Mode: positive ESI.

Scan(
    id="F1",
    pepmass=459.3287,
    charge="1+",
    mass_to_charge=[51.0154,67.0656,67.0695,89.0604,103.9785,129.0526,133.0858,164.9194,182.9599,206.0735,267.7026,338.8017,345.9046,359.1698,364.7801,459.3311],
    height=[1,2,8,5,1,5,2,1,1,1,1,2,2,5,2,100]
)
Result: Best ion formula, uncertain: C23H48NaO7+. This scan alone may not settle the call. RT = 15.4 min

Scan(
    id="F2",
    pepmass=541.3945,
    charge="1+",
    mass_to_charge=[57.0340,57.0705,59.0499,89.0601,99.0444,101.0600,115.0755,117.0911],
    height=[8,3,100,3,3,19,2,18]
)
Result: Likely PPG (9), CC(O)COC(C)COC(C)COC(C)COC(C)COC(C)COC(C)COC(C)COC(C)CO (C27H56O10, [M+H]+). Class: Organooxygen compounds. RT = 15.5 min.
Ranked candidates for C27H56O10 [M+H]+: PPG (9), CC(O)COC(C)COC(C)COC(C)COC(C)COC(C)COC(C)COC(C)COC(C)CO (0.71); not listed (0.29)
Assigned peaks: 117.0911: C6H13O2+; 101.0600: C5H9O2+; 59.0499: C3H7O+; 57.0340: C3H5O+

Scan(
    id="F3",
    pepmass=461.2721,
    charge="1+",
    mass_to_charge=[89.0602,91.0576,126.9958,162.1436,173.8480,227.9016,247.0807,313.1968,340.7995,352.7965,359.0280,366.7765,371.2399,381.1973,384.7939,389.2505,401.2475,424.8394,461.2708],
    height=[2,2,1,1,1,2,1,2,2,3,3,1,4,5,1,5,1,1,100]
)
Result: Likely siloxane background ion. This scan alone may not settle the call. RT = 15.4 min

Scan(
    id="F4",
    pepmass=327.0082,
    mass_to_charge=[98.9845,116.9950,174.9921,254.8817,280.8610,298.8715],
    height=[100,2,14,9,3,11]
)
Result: Best ion formula, uncertain: C9H19Cl3O4P+. Class: Organic phosphoric acids and derivatives. RT = 15.3 min.
Ranked candidates for C9H18Cl3O4P [M+H]+: Tris(1-chloro-2-propyl)phosphate, CC(CCl)OP(=O)(OC(C)CCl)OC(C)CCl (0.22); not listed (0.78)

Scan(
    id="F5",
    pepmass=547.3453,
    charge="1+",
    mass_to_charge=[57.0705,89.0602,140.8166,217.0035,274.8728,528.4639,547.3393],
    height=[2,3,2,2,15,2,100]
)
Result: Low-mass fragments fit 89.0602 C4H9O2+, 57.0705 C4H9+. Commonly read as 89.0602 (polyethylene glycol unit), though other structures fit. RT = 15.5 min

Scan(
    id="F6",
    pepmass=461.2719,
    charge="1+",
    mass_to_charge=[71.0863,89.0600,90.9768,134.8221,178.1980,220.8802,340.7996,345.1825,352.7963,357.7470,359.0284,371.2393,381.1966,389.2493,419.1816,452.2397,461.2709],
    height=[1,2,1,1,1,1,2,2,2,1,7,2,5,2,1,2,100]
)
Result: Likely siloxane background ion. This scan alone may not settle the call. RT = 15.3 min

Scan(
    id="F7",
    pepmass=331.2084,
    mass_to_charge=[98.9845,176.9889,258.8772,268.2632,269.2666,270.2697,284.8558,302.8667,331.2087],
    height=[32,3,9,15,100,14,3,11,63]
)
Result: Ion formula C15H32NaO6+; adduct and structure open. This ion alone may not settle the call. Much of the strong signal is not assigned to this ion. RT = 15.4 min

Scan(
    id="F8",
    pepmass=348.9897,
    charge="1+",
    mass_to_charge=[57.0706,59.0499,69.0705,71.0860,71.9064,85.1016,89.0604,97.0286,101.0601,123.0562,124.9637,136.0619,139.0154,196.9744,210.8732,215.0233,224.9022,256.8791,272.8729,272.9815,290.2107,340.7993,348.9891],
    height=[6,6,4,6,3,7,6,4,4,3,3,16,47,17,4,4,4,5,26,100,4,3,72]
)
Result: Ion formula C9H18Cl3NaO4P+; adduct and structure open. RT = 15.3 min

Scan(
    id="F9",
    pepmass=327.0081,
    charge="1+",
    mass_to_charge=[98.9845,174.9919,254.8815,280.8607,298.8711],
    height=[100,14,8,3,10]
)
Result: Best ion formula, uncertain: C9H19Cl3O4P+. Class: Organic phosphoric acids and derivatives. RT = 15.4 min.
Ranked candidates for C9H18Cl3O4P [M+H]+: Tris(1-chloro-2-propyl)phosphate, CC(CCl)OP(=O)(OC(C)CCl)OC(C)CCl (0.22); not listed (0.78)

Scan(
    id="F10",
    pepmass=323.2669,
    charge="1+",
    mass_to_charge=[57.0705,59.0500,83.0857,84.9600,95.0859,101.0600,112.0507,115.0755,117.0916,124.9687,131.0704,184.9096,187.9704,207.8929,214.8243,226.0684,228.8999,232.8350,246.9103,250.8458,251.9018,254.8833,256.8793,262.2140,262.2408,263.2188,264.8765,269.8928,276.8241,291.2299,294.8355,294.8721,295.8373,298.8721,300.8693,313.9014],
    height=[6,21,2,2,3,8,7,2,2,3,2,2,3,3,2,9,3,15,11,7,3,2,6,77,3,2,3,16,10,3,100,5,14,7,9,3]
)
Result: Low-mass fragments fit 112.0507 C4H6N3O+, 101.0600 C5H9O2+, 57.0705 C4H9+. RT = 15.4 min

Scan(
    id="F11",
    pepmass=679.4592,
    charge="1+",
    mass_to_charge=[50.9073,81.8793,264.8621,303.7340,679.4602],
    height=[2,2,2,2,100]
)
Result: Ion formula C33H68NaO12+; adduct and structure open. This ion alone may not settle the call. RT = 15.4 min

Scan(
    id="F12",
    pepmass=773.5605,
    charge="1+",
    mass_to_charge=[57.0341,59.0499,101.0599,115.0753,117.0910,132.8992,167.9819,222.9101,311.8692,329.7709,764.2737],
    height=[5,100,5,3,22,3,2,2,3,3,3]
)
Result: Likely CC(O)COC(C)COC(C)COC(C)COC(C)COC(C)COC(C)COC(C)COC(C)COC(C)COC(C)COC(C)COC(C)CO (C39H80O14, [M+H]+). Class: Organooxygen compounds. RT = 15.4 min.
Ranked candidates for C39H80O14 [M+H]+: CC(O)COC(C)COC(C)COC(C)COC(C)COC(C)COC(C)COC(C)COC(C)COC(C)COC(C)COC(C)COC(C)CO (0.77); not listed (0.23)
Assigned peaks: 117.0910: C6H13O2+; 101.0599: C5H9O2+; 59.0499: C3H7O+; 57.0341: C3H5O+

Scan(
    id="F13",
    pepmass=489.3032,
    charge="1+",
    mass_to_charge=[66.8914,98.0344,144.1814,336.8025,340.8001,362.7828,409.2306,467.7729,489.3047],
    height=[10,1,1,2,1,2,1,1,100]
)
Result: Ion formula C23H46NaO9+; adduct and structure open. This ion alone may not settle the call. RT = 15.4 min

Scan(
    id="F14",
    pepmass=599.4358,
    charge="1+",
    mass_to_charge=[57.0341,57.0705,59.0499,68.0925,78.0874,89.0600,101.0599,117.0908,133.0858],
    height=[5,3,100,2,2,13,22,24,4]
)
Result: Tentatively CC(O)COC(C)COC(C)COC(C)COC(C)COCC(C)OCC(C)OCC(C)OCC(C)OCC(C)O or a related isomer (C30H62O11, [M+H]+). Class: Organooxygen compounds. RT = 15.4 min.
Ranked candidates for C30H62O11 [M+H]+: PPG (10), CC(O)COC(C)COC(C)COC(C)COC(C)COC(C)COC(C)COC(C)COC(C)COC(C)CO (0.30); CC(O)COC(C)COC(C)COC(C)COC(C)COCC(C)OCC(C)OCC(C)OCC(C)OCC(C)O (0.13); not listed (0.57)
Assigned peaks: 133.0858: C6H13O3+; 117.0908: C6H13O2+; 101.0599: C5H9O2+; 89.0600: C4H9O2+; 59.0499: C3H7O+; 57.0341: C3H5O+

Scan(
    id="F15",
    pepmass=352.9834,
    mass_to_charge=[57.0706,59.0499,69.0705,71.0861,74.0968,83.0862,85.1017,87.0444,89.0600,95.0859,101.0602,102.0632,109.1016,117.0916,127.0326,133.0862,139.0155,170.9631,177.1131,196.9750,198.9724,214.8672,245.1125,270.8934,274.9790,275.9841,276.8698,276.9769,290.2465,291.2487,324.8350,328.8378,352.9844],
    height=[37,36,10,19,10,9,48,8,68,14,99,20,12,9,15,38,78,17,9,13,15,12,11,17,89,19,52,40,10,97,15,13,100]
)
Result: Low-mass fragments fit 133.0862 C6H13O3+, 117.0916 C6H13O2+, 109.1016 C8H13+, 101.0602 C5H9O2+, 95.0859 C7H11+, 89.0600 C4H9O2+, 87.0444 C4H7O2+, 85.1017 C6H13+, 83.0862 C6H11+, 74.0968 C4H12N+, 71.0861 C5H11+, 69.0705 C5H9+, 59.0499 C3H7O+, 57.0706 C4H9+. Commonly read as 133.0862 (polyethylene glycol unit), 89.0600 (polyethylene glycol unit), though other structures fit. RT = 15.4 min

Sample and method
Species: Bathymodiolus gladius
MS platform: Q Exactive
Preparation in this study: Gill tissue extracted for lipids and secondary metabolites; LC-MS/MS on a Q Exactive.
Run details: material: gill tissue
Title: Bathymodiolus comp
Keywords: metabolomics
